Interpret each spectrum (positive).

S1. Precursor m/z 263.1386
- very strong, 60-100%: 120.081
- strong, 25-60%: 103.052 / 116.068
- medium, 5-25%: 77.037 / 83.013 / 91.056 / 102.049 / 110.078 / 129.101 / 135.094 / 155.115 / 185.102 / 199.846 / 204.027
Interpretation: Likely formula C14H18N2O3 ([M+H]+, ion C14H19N2O3+). Some main peaks are unassigned, so the spectrum may be mixed. Retention time: 183 s.

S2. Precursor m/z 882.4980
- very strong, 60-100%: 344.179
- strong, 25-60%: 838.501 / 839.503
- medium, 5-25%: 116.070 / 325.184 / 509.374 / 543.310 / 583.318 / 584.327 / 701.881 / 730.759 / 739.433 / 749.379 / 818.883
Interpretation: Mass differences fit CO2 to 838.501. By mass alone: 116.070 C5H10NO2+. Formula: undetermined. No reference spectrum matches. Retention time: 274 s.

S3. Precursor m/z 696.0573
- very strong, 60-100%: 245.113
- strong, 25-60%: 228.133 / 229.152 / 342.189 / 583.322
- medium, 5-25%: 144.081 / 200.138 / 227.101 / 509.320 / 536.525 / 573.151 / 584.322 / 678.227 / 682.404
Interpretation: By mass alone: 144.081 C10H10N+. Formula: undetermined. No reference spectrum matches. Retention time: 277 s.

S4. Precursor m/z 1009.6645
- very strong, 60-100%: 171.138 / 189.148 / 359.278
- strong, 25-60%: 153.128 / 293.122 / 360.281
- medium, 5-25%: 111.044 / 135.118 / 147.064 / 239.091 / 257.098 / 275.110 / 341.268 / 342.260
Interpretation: Tentative composition C52H97O18+. Estimated probability 0.71. Retention time: 447 s.
Peaks:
  m/z 111.044 C6H7O2+
  m/z 147.064 C6H11O4+
  m/z 153.128 C10H17O+
  m/z 171.138 C10H19O2+
  m/z 189.148 C10H21O3+
  m/z 239.091 C12H15O5+
  m/z 275.110 C12H19O7+
  m/z 293.122 C12H21O8+
  m/z 341.268 C20H37O4+
  m/z 359.278 C20H39O5+
Structure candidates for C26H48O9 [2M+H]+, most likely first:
  Rha-C10-C10, CCCCCCCC(CC(=O)O)OC(=O)CC(CCCCCCC)OC1OC(C)C(O)C(O)C1O 30%
  other 70%

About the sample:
Species named by the depositors: Homo sapiens
Acquired on: maXis
Preparation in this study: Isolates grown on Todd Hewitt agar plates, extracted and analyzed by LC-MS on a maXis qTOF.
Study design: Clinical bacterial isolates from cystic fibrosis patients were grown on Todd Hewitt agar and profiled by LC-MS. Runs include isolates of several species plus blanks and mixed controls.
Run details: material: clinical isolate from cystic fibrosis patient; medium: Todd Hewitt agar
Dataset: CF Strains Todd Hewitt Agar
Keywords: Cystic fibrosis, bacterial isolates
